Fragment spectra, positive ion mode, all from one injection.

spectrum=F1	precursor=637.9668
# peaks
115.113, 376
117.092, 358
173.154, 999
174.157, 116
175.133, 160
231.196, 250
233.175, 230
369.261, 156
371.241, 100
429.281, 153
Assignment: By mass alone: 173.154 C10H21O2+, 117.092 C6H13O2+, 115.113 C7H15O+. Retention time: 8.7 min.

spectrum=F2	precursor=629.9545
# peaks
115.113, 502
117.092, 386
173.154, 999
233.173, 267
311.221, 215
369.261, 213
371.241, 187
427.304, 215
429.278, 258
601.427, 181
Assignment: By mass alone: 173.154 C10H21O2+, 115.113 C7H15O+. Retention time: 8.7 min.

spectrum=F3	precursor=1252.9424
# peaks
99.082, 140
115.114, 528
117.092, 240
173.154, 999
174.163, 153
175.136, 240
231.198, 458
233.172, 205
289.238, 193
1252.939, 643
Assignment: By mass alone: 173.154 C10H21O2+, 117.092 C6H13O2+. Retention time: 8.7 min.

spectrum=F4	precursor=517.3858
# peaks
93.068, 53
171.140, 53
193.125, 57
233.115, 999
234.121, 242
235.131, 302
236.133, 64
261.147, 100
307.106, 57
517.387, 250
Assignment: Likely formula C30H54O5 ([M+Na]+, ion C30H54NaO5+). A better scan would help confirm this. Retention time: 8.7 min.
Peaks: 517.387: precursor; 235.131: C12H20NaO3+; 233.115: C12H18NaO3+

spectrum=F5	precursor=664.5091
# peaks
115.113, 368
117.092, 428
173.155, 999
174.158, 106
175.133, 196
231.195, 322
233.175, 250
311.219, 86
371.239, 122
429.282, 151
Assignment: By mass alone: 173.155 C10H21O2+, 117.092 C6H13O2+, 115.113 C7H15O+. Retention time: 8.8 min.

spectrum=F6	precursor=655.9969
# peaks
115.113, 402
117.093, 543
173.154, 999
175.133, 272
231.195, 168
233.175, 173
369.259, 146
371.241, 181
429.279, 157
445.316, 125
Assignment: By mass alone: 173.154 C10H21O2+, 115.113 C7H15O+. Retention time: 8.8 min.

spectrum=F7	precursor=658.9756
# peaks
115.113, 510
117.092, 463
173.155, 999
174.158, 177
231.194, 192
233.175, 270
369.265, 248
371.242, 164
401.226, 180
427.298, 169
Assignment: By mass alone: 173.155 C10H21O2+. Retention time: 8.8 min.

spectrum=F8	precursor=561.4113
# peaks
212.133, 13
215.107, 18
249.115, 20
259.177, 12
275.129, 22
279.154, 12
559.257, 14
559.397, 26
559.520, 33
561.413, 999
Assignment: Best ion formula, uncertain: C32H58NaO6+. This ion alone may not settle the call. Retention time: 8.9 min.

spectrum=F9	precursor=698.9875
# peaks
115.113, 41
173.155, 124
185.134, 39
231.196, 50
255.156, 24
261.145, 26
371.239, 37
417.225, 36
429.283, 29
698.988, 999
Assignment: By mass alone: 173.155 C10H21O2+. Retention time: 8.9 min.

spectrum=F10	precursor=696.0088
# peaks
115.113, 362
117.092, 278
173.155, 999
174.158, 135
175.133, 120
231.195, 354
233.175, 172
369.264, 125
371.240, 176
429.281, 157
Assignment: By mass alone: 173.155 C10H21O2+, 117.092 C6H13O2+. Retention time: 8.9 min.

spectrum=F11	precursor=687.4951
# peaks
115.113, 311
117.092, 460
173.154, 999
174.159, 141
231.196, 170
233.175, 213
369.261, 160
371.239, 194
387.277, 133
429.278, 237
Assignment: By mass alone: 173.154 C10H21O2+. Retention time: 9.0 min.

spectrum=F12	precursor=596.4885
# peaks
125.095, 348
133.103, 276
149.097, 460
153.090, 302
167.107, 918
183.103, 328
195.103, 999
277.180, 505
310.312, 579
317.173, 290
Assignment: Ion formula C35H66NO6+; adduct and structure open. A better scan would help confirm this. Retention time: 9.0 min.
Peaks: 310.312: C20H40NO+; 277.180: C17H25O3+; 195.103: C11H15O3+; 183.103: C10H15O3+; 167.107: C10H15O2+; 153.090: C9H13O2+; 125.095: C8H13O+

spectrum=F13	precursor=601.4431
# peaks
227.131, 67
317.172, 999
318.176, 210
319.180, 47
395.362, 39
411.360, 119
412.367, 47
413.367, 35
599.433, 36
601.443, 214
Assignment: Best ion formula, uncertain: C37H61O6+. A better scan would help confirm this. Retention time: 9.0 min.

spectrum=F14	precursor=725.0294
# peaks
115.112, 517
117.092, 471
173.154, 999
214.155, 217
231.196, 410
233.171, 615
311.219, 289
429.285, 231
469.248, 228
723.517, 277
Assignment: By mass alone: 173.154 C10H21O2+, 117.092 C6H13O2+. Retention time: 9.1 min.

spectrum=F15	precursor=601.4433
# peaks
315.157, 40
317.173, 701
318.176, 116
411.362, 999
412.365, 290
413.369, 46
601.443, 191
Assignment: Best ion formula, uncertain: C37H61O6+. A better scan would help confirm this. Retention time: 9.1 min.
Peaks: 601.443: precursor; 411.362: C29H47O+; 317.173: C19H25O4+

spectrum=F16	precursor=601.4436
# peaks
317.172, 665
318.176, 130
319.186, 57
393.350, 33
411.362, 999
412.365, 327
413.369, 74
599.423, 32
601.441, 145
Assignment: Best ion formula, uncertain: C37H61O6+. A better scan would help confirm this. Retention time: 9.1 min.

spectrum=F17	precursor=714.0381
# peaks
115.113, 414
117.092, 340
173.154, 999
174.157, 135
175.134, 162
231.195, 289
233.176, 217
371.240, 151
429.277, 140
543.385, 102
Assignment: By mass alone: 173.154 C10H21O2+, 117.092 C6H13O2+, 115.113 C7H15O+. Retention time: 9.1 min.

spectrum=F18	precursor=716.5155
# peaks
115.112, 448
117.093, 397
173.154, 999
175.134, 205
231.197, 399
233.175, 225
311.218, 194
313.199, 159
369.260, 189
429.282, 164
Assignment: By mass alone: 173.154 C10H21O2+, 115.112 C7H15O+. Retention time: 9.2 min.

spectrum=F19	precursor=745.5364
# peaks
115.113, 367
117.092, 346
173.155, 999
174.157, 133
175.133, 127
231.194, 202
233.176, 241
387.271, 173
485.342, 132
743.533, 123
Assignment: By mass alone: 117.092 C6H13O2+, 115.113 C7H15O+. Retention time: 9.3 min.

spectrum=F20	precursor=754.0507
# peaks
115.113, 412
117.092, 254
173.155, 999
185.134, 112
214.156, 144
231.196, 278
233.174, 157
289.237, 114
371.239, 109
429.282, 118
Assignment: By mass alone: 173.155 C10H21O2+, 115.113 C7H15O+. Retention time: 9.3 min.

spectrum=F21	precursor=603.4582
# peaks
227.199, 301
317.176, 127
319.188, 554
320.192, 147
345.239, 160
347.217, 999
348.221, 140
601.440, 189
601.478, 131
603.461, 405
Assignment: Best ion formula, uncertain: C35H64NaO6+. A better scan would help confirm this. Retention time: 9.4 min.
Peaks: 603.461: precursor; 347.217: C19H32NaO4+; 345.239: C20H34NaO3+; 319.188: C17H28NaO4+

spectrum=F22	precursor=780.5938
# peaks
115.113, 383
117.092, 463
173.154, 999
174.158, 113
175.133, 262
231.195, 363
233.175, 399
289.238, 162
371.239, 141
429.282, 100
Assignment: By mass alone: 173.154 C10H21O2+. Retention time: 9.4 min.

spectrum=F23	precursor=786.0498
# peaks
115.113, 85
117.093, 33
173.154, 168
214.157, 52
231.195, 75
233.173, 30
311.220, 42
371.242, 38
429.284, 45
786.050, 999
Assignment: By mass alone: 173.154 C10H21O2+, 115.113 C7H15O+. Retention time: 9.4 min.

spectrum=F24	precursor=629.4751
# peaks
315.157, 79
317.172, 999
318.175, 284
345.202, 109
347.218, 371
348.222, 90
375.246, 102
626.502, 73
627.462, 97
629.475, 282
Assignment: Best ion formula, uncertain: C37H66NaO6+. This ion alone may not settle the call. Retention time: 9.4 min.
Peaks: 629.475: precursor; 347.218: C19H32NaO4+; 345.202: C19H30NaO4+; 317.172: C17H26NaO4+; 315.157: C17H24NaO4+

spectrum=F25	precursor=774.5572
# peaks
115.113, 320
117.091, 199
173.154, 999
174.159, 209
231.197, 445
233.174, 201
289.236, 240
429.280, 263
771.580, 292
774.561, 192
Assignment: By mass alone: 173.154 C10H21O2+, 117.091 C6H13O2+, 115.113 C7H15O+. Retention time: 9.5 min.

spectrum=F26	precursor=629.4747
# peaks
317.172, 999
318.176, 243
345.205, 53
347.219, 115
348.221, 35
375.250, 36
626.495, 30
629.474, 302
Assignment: Best ion formula, uncertain: C37H66NaO6+. This ion alone may not settle the call. Retention time: 9.5 min.
Peaks: 629.474: precursor; 347.219: C19H32NaO4+; 317.172: C17H26NaO4+

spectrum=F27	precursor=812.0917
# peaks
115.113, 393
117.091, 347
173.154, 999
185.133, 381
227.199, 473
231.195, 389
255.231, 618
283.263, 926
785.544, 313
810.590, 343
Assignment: By mass alone: 117.091 C6H13O2+. Retention time: 9.6 min.

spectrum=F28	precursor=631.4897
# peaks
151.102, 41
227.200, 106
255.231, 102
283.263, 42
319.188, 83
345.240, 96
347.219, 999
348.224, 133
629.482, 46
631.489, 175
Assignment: Tentative formulas, best first: C34H67N2O8+, score 0.18. Retention time: 9.8 min.

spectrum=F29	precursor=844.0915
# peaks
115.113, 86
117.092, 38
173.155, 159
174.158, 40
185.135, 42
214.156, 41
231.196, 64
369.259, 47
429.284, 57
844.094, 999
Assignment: By mass alone: 173.155 C10H21O2+, 117.092 C6H13O2+. Retention time: 9.9 min.

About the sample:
Source: Homo sapiens
Instrument: maXis
Treatment: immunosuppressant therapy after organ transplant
Clinical group: transplant recipients, chronic illness
Material: hand skin swab
Side: Right
Time: clinic visit
Extract: methanol 100%
Method: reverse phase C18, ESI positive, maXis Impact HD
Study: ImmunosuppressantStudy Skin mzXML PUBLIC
